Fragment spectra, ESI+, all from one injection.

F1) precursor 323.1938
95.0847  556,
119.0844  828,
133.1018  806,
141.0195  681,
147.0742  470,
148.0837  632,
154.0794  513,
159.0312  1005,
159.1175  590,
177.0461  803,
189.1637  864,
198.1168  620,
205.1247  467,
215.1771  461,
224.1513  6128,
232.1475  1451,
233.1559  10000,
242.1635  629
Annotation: Formula: undetermined. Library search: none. Observed at 6.2 min.

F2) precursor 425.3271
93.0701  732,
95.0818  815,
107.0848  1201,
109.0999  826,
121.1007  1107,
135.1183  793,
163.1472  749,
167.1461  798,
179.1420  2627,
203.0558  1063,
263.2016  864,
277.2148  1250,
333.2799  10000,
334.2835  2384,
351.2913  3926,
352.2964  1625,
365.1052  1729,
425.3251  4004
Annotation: Fragments with one fitting formula: 121.1007 C9H13+, 107.0848 C8H11+, 93.0701 C7H9+. Formula: undetermined. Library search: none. Observed at 8.7 min.

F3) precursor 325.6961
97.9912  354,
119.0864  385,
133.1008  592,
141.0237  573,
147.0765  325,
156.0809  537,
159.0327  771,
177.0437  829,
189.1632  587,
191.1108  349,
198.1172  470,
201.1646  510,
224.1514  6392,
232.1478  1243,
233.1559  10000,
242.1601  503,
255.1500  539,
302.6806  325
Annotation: Formula: undetermined. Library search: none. Observed at 6.2 min.

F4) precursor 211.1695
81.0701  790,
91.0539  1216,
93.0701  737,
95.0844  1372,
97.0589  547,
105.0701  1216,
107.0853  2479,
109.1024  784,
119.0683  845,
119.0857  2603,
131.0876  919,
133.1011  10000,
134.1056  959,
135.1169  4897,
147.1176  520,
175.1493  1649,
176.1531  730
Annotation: Ion C13H23O2+, likely [M+H]+ of C13H22O2; structure open. Observed at 4.7 min.
Assigned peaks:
m/z 81.0701 C6H9+
m/z 91.0539 C7H7+
m/z 93.0701 C7H9+
m/z 105.0701 C8H9+
m/z 107.0853 C8H11+
m/z 133.1011 C10H13+ (loss of C3H10O2)
m/z 135.1169 C10H15+ (loss of C3H8O2)
m/z 147.1176 C11H15+ (loss of C2H8O2)

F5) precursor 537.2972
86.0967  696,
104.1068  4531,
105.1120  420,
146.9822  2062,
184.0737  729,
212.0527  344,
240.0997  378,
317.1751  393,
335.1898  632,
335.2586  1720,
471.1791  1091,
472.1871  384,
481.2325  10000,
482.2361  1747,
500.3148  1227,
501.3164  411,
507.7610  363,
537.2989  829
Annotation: Neutral losses: C4H8 to 481.2325. Fragments with one fitting formula: 104.1068 C5H14NO+, 86.0967 C5H12N+. Often a marker: 104.1068 (choline); isomers are possible. Formula: undetermined. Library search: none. Observed at 6.5 min.

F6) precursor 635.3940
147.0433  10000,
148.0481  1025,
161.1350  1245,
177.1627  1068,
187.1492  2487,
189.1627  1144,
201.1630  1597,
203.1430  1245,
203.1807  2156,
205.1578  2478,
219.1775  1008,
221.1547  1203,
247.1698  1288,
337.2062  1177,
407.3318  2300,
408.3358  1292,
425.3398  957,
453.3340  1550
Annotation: [M+H]+ of C39H54O7; a weak lead is CC1(C)CCC2(C(=O)O)CCC3(C)C(=CCC4C5(C)CC(O)C(O)C(C)(COC(=O)C=Cc6ccc(O)cc6)C5CCC43C)C2C1 or something close to it. Observed at 7.4 min.
Structure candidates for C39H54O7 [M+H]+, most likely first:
7% 3-O-Coumaroylarjunolic acid, CC1(C)CCC2(C(=O)O)CCC3(C)C(=CCC4C5(C)CC(O)C(OC(=O)C=Cc6ccc(O)cc6)C(C)(CO)C5CCC43C)C2C1
5% 3-O-trans-p-coumaroyltormentic acid, CC1CCC2(C(=O)O)CCC3(C)C(=CCC4C5(C)CC(O)C(OC(=O)C=Cc6ccc(O)cc6)C(C)(C)C5CCC43C)C2C1(C)O
4% 3-O-Coumaroylasiatic acid, CC1CCC2(C(=O)O)CCC3(C)C(=CCC4C5(C)CC(O)C(OC(=O)C=Cc6ccc(O)cc6)C(C)(CO)C5CCC43C)C2C1C
4% CC1(C)CCC2(C(=O)O)CCC3(C)C(=CCC4C5(C)CC(O)C(O)C(C)(COC(=O)C=Cc6ccc(O)cc6)C5CCC43C)C2C1
80% none of these
Assigned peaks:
m/z 147.0433 C9H7O2+
m/z 177.1627 C13H21+
m/z 189.1627 C14H21+
m/z 201.1630 C15H21+
m/z 203.1430 C14H19O+
m/z 205.1578 C14H21O+
m/z 247.1698 C16H23O2+
m/z 407.3318 C29H43O+
m/z 425.3398 C29H45O2+
m/z 453.3340 C30H45O3+

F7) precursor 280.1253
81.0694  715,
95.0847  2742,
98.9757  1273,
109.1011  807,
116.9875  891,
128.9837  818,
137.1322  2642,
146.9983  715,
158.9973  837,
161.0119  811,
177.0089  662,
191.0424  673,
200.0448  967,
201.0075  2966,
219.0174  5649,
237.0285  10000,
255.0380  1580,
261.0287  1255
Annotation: Fragments with one fitting formula: 95.0847 C7H11+, 81.0694 C6H9+. Formula: undetermined. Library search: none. Observed at 5.0 min.

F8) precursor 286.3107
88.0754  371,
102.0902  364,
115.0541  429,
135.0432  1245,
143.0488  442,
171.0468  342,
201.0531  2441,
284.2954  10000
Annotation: Ion formula probably C18H40NO+. Observed at 9.0 min.

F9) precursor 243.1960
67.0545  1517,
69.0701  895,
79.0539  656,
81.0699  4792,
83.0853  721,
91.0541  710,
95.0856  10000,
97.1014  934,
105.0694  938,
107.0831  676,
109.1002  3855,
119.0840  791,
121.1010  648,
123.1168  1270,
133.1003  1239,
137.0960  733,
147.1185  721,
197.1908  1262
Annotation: Ion C14H27O3+, likely [M+H]+ of C14H26O3; structure open. Observed at 6.3 min.
Assigned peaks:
m/z 67.0545 C5H7+
m/z 69.0701 C5H9+
m/z 79.0539 C6H7+
m/z 81.0699 C6H9+
m/z 83.0853 C6H11+
m/z 91.0541 C7H7+
m/z 95.0856 C7H11+
m/z 97.1014 C7H13+
m/z 105.0694 C8H9+
m/z 109.1002 C8H13+
m/z 121.1010 C9H13+
m/z 123.1168 C9H15+
m/z 133.1003 C10H13+
m/z 197.1908 C13H25O+ (loss of CH2O2)

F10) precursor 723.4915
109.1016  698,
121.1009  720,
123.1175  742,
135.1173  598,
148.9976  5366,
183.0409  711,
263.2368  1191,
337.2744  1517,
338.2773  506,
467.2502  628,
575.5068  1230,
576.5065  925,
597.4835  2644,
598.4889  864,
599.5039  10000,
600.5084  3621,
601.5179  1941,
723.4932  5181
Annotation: Ion formula probably C39H73NaO8P+. Observed at 9.1 min.
Assigned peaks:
m/z 109.1016 C8H13+
m/z 121.1009 C9H13+
m/z 123.1175 C9H15+
m/z 135.1173 C10H15+
m/z 148.9976 C2H7NaO4P+
m/z 263.2368 C18H31O+
m/z 337.2744 C21H37O3+
m/z 601.5179 C37H70NaO4+
m/z 723.4932 C39H73NaO8P+ (precursor)

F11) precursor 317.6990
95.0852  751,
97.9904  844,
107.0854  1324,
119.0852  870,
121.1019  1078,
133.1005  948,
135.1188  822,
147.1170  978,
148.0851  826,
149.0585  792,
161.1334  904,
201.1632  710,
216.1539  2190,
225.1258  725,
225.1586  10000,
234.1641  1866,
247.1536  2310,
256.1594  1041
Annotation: Fragments with one fitting formula: 107.0854 C8H11+, 95.0852 C7H11+. Formula: undetermined. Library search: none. Observed at 7.2 min.

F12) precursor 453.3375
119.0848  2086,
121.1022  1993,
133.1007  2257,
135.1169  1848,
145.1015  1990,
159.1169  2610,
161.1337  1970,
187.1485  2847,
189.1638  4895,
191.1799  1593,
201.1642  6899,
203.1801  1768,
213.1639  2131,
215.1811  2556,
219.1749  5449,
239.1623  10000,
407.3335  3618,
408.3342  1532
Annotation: The ion is C30H45O3+. Class: Prenol lipids. Observed at 6.1 min.
Assigned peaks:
m/z 119.0848 C9H11+
m/z 133.1007 C10H13+
m/z 135.1169 C10H15+
m/z 145.1015 C11H13+
m/z 159.1169 C12H15+
m/z 187.1485 C14H19+
m/z 189.1638 C14H21+
m/z 191.1799 C14H23+
m/z 201.1642 C15H21+
m/z 203.1801 C15H23+
m/z 213.1639 C16H21+
m/z 219.1749 C15H23O+

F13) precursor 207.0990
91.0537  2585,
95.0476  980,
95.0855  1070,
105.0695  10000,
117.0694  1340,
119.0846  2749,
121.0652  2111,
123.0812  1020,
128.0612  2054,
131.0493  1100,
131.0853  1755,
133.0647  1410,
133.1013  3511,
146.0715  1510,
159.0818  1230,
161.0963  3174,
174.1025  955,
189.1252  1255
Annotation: Ion formula probably C10H16NaO3+. This spectrum alone may not be enough to confirm it. Observed at 4.6 min.
Assigned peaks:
m/z 91.0537 C7H7+
m/z 95.0476 C4H8NaO+
m/z 95.0855 C7H11+
m/z 105.0695 C8H9+
m/z 117.0694 C9H9+ (loss of CH7NaO3)
m/z 119.0846 C9H11+ (loss of CH5NaO3)
m/z 121.0652 C8H9O+ (loss of C2H7NaO2)
m/z 123.0812 C8H11O+ (loss of C2H5NaO2)
m/z 131.0853 C10H11+ (loss of H5NaO3)
m/z 133.0647 C9H9O+ (loss of CH7NaO2)
m/z 133.1013 C10H13+ (loss of H3NaO3)

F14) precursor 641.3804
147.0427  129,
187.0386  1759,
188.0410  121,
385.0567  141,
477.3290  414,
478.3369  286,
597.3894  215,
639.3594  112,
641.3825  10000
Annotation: Ion formula probably C39H54NaO6+. This scan alone may not settle the call. Observed at 8.0 min.
Assigned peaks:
m/z 187.0386 C11H7O3+
m/z 597.3894 C38H54NaO4+ (loss of CO2)
m/z 641.3825 C39H54NaO6+ (precursor)

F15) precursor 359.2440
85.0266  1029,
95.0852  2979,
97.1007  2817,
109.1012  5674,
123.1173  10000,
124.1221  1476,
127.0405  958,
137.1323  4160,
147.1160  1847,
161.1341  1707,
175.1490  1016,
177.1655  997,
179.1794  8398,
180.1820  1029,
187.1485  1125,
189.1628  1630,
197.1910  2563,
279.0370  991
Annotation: Ion C19H35O6+, likely [M+H]+ of C19H34O6; structure open. Observed at 5.0 min.
Assigned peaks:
m/z 95.0852 C7H11+
m/z 97.1007 C7H13+
m/z 109.1012 C8H13+
m/z 123.1173 C9H15+
m/z 137.1323 C10H17+
m/z 147.1160 C11H15+
m/z 175.1490 C13H19+
m/z 179.1794 C13H23+
m/z 187.1485 C14H19+
m/z 189.1628 C14H21+

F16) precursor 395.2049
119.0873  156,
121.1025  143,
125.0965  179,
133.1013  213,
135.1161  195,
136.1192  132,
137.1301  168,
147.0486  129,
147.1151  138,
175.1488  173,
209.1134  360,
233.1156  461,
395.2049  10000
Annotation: Ion formula probably C19H32NaO7+. Observed at 4.6 min.
Assigned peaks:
m/z 125.0965 C8H13O+
m/z 133.1013 C10H13+
m/z 135.1161 C10H15+
m/z 175.1488 C13H19+
m/z 233.1156 C12H18NaO3+
m/z 395.2049 C19H32NaO7+ (precursor)

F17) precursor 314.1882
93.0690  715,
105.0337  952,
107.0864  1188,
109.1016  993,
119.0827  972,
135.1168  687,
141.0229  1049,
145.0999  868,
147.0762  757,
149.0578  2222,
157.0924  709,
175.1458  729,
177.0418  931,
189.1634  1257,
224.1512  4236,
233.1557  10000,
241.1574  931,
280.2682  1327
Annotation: Fragments with one fitting formula: 135.1168 C10H15+, 109.1016 C8H13+, 93.0690 C7H9+. Formula: undetermined. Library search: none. Observed at 6.2 min.

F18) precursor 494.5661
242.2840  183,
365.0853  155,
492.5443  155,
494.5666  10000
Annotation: The ion is C34H72N+. Observed at 8.8 min.

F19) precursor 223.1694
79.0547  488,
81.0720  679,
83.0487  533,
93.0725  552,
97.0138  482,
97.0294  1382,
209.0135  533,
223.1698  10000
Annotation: Ion C14H23O2+, likely [M+H]+ of C14H22O2; structure open. Observed at 7.5 min.
Structure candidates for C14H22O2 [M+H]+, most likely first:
31% Rishitin, C=C(C)C1CCC2=C(C1)C(C)C(O)C(O)C2
69% none of these
Assigned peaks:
m/z 79.0547 C6H7+
m/z 83.0487 C5H7O+
m/z 97.0294 C5H5O2+
m/z 223.1698 C14H23O2+ (precursor)

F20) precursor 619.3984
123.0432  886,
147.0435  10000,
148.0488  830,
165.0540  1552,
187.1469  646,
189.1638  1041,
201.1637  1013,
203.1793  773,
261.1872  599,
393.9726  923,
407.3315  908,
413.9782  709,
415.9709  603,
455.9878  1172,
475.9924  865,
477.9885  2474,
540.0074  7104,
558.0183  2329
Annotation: [M+H]+ of C39H54O6; a weak lead is 3-O-cis-Coumaroylmaslinic acid, CC1(C)CCC2(C(=O)O)CCC3(C)C(=CCC4C5(C)CC(O)C(OC(=O)C=Cc6ccc(O)cc6)C(C)(C)C5CCC43C)C2C1 or something close to it. Observed at 7.4 min.
Structure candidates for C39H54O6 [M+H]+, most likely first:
30% 3-O-cis-Coumaroylmaslinic acid, CC1(C)CCC2(C(=O)O)CCC3(C)C(=CCC4C5(C)CC(O)C(OC(=O)C=Cc6ccc(O)cc6)C(C)(C)C5CCC43C)C2C1
9% CC1CCC2(C(=O)O)CCC3(C)C(=CCC4C5(C)CC(O)C(OC(=O)C=Cc6ccc(O)cc6)C(C)(C)C5CCC43C)C2C1C
6% coumaroylhederagenin, CC1(C)CCC2(C(=O)O)CCC3(C)C(=CCC4C5(C)CCC(O)C(C)(COC(=O)C=Cc6ccc(O)cc6)C5CCC43C)C2C1
5% 3-O-E-p-coumaroyl alphitolic acid, C=C(C)C1CCC2(C(=O)O)CCC3(C)C(CCC4C5(C)CC(O)C(OC(=O)C=Cc6ccc(O)cc6)C(C)(C)C5CCC43C)C12
50% none of these
Assigned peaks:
m/z 123.0432 C7H7O2+
m/z 147.0435 C9H7O2+
m/z 165.0540 C9H9O3+
m/z 189.1638 C14H21+
m/z 201.1637 C15H21+
m/z 203.1793 C15H23+
m/z 407.3315 C29H43O+

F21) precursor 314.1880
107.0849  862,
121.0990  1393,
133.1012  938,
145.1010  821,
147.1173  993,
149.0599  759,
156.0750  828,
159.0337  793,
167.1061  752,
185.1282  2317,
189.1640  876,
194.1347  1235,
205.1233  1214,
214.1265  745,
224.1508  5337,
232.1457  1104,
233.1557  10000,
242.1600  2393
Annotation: Fragments with one fitting formula: 147.1173 C11H15+, 145.1010 C11H13+, 133.1012 C10H13+, 107.0849 C8H11+. Formula: undetermined. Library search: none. Observed at 7.9 min.

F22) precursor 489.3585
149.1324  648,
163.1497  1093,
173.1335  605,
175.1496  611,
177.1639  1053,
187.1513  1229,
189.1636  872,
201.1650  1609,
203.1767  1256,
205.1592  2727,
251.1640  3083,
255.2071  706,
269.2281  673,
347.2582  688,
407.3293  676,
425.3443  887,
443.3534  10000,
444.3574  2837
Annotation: [M+H]+ of C30H48O5; a weak lead is Asiatic Acid, CC1CCC2(C(=O)O)CCC3(C)C(=CCC4C5(C)CC(O)C(O)C(C)(CO)C5CCC43C)C2C1C or something close to it. Observed at 6.9 min.
Structure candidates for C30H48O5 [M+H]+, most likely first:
27% Asiatic Acid, CC1CCC2(C(=O)O)CCC3(C)C(=CCC4C5(C)CC(O)C(O)C(C)(CO)C5CCC43C)C2C1C
22% bayogenin, CC1(C)CCC2(C(=O)O)CCC3(C)C(=CCC4C5(C)CC(O)C(O)C(C)(CO)C5CCC43C)C2C1
17% euscaphic acid, CC1CCC2(C(=O)O)CCC3(C)C(=CCC4C5(C)CC(O)C(O)C(C)(C)C5CCC43C)C2C1(C)O
4% CC1C(O)CC2(C(=O)O)CCC3(C)C(=CCC4C5(C)CC(O)C(O)C(C)(C)C5CCC43C)C2C1C
30% none of these
Assigned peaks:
m/z 149.1324 C11H17+
m/z 177.1639 C13H21+
m/z 189.1636 C14H21+
m/z 205.1592 C14H21O+
m/z 251.1640 C15H23O3+
m/z 347.2582 C22H35O3+
m/z 407.3293 C29H43O+ (loss of CH6O4)
m/z 443.3534 C29H47O3+ (loss of CH2O2)

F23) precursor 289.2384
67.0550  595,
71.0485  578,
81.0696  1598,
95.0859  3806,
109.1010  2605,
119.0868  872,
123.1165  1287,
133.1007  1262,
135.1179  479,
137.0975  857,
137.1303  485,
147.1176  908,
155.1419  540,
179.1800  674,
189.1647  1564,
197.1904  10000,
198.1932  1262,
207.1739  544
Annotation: A weak lead: MG 13:0, C16H32O4, [M+H]+. Observed at 6.6 min.
Assigned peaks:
m/z 67.0550 C5H7+
m/z 71.0485 C4H7O+
m/z 81.0696 C6H9+
m/z 95.0859 C7H11+
m/z 109.1010 C8H13+
m/z 123.1165 C9H15+
m/z 133.1007 C10H13+
m/z 147.1176 C11H15+
m/z 179.1800 C13H23+
m/z 197.1904 C13H25O+ (loss of C3H8O3)
m/z 207.1739 C14H23O+ (loss of C2H10O3)

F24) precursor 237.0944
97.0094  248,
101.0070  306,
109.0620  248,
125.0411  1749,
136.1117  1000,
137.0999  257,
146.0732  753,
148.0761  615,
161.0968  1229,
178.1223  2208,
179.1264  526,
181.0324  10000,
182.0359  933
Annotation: Neutral losses: C4H8 to 181.0324. Formula candidates: C13H17O2S+ (48% of fragment height). Assuming C13H17O2S+: assigned ions: 181.0324 C9H9O2S+, 161.0968 C11H13O+, 125.0411 C7H9S+. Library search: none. Observed at 5.5 min.

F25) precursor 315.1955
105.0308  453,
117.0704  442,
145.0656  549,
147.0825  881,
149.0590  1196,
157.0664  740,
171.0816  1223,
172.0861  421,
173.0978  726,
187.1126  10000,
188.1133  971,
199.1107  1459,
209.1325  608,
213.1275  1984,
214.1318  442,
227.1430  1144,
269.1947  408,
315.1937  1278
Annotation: Ion formula probably C18H28NaO3+. This ion alone may not settle the call. Observed at 6.8 min.
Assigned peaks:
m/z 105.0308 C5H6NaO+
m/z 117.0704 C9H9+
m/z 145.0656 C10H9O+
m/z 149.0590 C9H9O2+
m/z 187.1126 C13H15O+
m/z 209.1325 C16H17+
m/z 213.1275 C15H17O+
m/z 227.1430 C16H19O+ (loss of C2H9NaO2)
m/z 315.1937 C18H28NaO3+ (precursor)

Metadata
Source given for the study: food metagenome
Instrument: maXis
Study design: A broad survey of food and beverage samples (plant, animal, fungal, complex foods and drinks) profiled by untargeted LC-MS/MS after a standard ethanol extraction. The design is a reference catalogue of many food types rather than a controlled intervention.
Material: Peach_raw
Extract: ethanol-water (19:1)
Food category: food_source_plant
Setting: solid material, frozen
Method: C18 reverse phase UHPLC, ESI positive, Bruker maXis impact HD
Title: GFOP - Food - Beverage - Data set 1
Keywords: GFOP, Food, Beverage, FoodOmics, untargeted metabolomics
